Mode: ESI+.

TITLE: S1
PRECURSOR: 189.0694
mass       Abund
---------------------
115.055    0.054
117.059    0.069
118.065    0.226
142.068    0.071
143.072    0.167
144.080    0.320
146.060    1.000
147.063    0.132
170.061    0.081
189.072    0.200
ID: Not annotated. Retention 1.0 min.

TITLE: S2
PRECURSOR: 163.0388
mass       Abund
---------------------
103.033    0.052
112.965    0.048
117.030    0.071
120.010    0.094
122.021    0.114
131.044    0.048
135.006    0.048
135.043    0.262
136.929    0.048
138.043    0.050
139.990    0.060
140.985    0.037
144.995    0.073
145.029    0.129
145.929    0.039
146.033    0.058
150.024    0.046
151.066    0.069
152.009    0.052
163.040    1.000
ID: Ion C9H7O3+, likely [M+H]+ of C9H6O3; structure open. Retention 1.9 min.

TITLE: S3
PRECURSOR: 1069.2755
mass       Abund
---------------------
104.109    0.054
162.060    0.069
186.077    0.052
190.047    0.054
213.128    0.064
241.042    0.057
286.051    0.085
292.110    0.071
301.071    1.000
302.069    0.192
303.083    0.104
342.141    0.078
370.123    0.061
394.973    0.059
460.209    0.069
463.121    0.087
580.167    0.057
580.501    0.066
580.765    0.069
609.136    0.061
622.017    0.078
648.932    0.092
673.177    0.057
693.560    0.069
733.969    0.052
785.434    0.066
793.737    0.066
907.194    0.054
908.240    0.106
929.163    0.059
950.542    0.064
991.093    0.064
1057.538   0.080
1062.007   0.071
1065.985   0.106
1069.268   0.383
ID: The ion is C50H53O26+. This scan alone may not settle the call. Confidence 0.93. Retention 2.8 min.
Candidates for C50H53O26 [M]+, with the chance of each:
- COc1cc(-c2[o+]c3cc(O)cc(OC4OC(CO)C(O)C(O)C4O)c3cc2OC2OC(COC(=O)C=Cc3ccc(O)c(O)c3)C(O)C(O)C2OC2OC(COC(=O)c3ccc(O)cc3)C(O)C(O)C2O)ccc1O: 0.12
- COc1cc(-c2[o+]c3cc(O)cc(OC4OC(CO)C(O)C(O)C4O)c3cc2OC2OC(COC(=O)c3ccc(O)cc3)C(O)C(O)C2OC2OC(COC(=O)C=Cc3ccc(O)c(O)c3)C(O)C(O)C2O)ccc1O: 0.03
- not listed: 0.85
Fragment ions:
- 213.128 C15H17O+
- 301.071 C16H13O6+
- 394.973 C11H7O16+
- 463.121 C22H23O11+
- 907.194 C43H39O22+ (loss of C7H14O4)
- 929.163 C41H37O25+ (loss of C9H16O)
- 1069.268 precursor

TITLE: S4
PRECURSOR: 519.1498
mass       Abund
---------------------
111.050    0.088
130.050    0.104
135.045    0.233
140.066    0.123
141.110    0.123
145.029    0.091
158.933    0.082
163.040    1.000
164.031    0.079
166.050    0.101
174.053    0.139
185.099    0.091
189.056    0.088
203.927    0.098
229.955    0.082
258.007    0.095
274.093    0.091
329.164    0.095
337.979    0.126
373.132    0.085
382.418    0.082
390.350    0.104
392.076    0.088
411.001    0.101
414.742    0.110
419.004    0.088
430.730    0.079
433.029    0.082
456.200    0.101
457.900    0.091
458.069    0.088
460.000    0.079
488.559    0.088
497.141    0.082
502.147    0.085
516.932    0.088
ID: Best ion formula, uncertain: C25H27O12+. Retention 2.8 min.

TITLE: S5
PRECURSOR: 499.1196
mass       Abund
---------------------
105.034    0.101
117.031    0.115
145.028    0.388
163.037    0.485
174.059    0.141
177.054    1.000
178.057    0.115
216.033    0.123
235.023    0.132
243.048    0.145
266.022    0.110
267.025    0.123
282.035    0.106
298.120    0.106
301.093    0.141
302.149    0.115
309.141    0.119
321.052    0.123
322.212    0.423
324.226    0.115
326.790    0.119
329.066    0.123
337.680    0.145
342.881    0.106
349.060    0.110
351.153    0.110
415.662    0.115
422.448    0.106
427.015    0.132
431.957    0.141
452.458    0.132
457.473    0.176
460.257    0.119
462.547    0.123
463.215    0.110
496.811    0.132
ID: The ion is C25H23O11+. This scan alone may not settle the call. Retention 2.9 min.

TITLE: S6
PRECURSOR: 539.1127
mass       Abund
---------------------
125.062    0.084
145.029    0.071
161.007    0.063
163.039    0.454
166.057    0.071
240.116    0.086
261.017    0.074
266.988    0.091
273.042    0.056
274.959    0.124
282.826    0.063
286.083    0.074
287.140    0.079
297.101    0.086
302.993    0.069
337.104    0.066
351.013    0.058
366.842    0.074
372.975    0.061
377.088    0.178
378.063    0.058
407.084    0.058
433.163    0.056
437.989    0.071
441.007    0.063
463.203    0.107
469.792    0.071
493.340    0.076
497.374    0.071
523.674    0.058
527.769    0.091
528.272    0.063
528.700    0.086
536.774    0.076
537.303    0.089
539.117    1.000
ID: The ion is C25H24NaO12+. This scan alone may not settle the call. Retention 3.1 min.

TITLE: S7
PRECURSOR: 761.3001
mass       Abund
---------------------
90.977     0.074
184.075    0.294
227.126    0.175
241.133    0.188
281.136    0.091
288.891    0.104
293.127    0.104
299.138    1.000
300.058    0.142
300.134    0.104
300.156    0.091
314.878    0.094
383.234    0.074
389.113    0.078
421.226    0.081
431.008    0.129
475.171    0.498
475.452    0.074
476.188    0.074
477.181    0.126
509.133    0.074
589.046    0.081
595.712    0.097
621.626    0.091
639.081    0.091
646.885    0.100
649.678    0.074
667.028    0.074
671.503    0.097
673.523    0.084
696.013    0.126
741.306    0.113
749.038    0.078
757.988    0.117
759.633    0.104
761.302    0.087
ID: Ion C39H45N4O12+, likely [M+H]+ of C39H44N4O12; structure open. This scan alone may not settle the call. Confidence 0.71. Retention 5.6 min.
Candidates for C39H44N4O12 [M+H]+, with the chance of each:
- Bilirubin glucuronide, C=CC1=C(C)C(=Cc2[nH]c(Cc3[nH]c(C=C4NC(=O)C(C)=C4C=C)c(C)c3CCC(=O)O)c(CCC(=O)OC3OC(C(=O)O)C(O)C(O)C3O)c2C)NC1=O: 0.14
- mono(glucosyluronic acid)bilirubin, C=CC1=C(C)C(=Cc2[nH]c(Cc3[nH]c(C=C4NC(=O)C(C)=C4C=C)c(C)c3CCC(=O)OC3OC(C(=O)O)C(O)C(O)C3O)c(CCC(=O)O)c2C)NC1=O: 0.08
- C=CC1=C(C)C(=Cc2[nH]c(Cc3[nH]c(C=C4NC(=O)C(C)=C4C=C)c(C)c3CCC(=O)O)c(CCC(=O)OC3C(O)OC(C(=O)O)C(O)C3O)c2C)NC1=O: 0.04
- C=CC1=C(C)C(=CC2=NC(Cc3[nH]c(C=C4NC(=O)C(C)=C4C=C)c(C)c3CCC(=O)OC3OC(C(=O)O)C(O)C(O)C3O)C(CCC(=O)O)=C2C)NC1=O: 0.03
- not listed: 0.71
Fragment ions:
- 184.075 C12H10NO+
- 241.133 C15H17N2O+
- 293.127 C18H17N2O2+
- 299.138 C17H19N2O3+
- 300.134 C16H18N3O3+
- 761.302 precursor

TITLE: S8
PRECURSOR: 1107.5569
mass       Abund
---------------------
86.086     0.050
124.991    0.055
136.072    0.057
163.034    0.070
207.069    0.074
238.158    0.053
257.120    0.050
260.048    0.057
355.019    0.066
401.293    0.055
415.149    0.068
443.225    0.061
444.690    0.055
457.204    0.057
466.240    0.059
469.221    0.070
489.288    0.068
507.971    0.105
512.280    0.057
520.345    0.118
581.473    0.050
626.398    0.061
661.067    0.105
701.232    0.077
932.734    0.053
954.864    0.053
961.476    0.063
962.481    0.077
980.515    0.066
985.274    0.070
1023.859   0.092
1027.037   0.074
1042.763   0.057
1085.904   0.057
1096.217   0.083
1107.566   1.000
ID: Best ion formula, uncertain: C53H87O24+. This scan alone may not settle the call. Retention 5.9 min.

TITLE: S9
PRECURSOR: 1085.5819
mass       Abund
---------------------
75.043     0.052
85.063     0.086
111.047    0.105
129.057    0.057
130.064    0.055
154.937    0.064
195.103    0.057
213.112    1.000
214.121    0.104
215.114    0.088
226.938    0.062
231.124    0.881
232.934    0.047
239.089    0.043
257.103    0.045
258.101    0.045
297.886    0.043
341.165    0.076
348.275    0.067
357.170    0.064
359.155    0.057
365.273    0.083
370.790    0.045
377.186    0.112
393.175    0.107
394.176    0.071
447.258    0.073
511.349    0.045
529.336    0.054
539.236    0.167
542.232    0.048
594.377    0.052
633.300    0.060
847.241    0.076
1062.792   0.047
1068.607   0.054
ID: The ion is C51H89O24+. This scan alone may not settle the call. Retention 6.3 min.

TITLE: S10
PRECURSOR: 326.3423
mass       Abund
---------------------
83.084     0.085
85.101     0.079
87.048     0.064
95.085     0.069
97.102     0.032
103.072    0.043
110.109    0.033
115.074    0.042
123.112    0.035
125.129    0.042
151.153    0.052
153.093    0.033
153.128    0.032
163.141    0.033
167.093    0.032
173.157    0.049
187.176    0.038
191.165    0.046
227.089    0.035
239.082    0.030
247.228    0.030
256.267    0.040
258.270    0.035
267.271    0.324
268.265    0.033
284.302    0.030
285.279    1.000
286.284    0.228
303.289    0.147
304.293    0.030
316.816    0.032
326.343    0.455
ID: Best ion formula, uncertain: C21H44NO+. This scan alone may not settle the call. Much of the strong signal is not assigned to this ion. Retention 8.0 min.

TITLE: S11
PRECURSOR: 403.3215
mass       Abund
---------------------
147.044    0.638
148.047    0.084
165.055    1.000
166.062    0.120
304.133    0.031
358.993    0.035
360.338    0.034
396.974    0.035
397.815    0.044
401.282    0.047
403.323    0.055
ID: Ion C26H43O3+, likely [M+H]+ of C26H42O3; structure open. This scan alone may not settle the call. Confidence 0.70. Retention 8.7 min.
Fragment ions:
- 147.044 C9H7O2+
- 165.055 C9H9O3+
- 403.323 precursor

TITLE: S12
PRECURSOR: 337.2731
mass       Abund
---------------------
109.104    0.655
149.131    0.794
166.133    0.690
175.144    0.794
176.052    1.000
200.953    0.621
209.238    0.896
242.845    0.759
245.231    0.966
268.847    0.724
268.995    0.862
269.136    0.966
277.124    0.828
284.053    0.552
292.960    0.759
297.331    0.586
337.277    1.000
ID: Best ion formula, uncertain: C21H37O3+. Retention 9.0 min.

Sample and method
Sample origin: Homo sapiens
MS platform: impact
Extract: ethanol-water (9:1)
Method: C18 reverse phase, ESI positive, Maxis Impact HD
Material: feces
Clinical group: healthy
Time: day 24
Data set: Malawi Legume Study
Tags: Stool, metabolomics
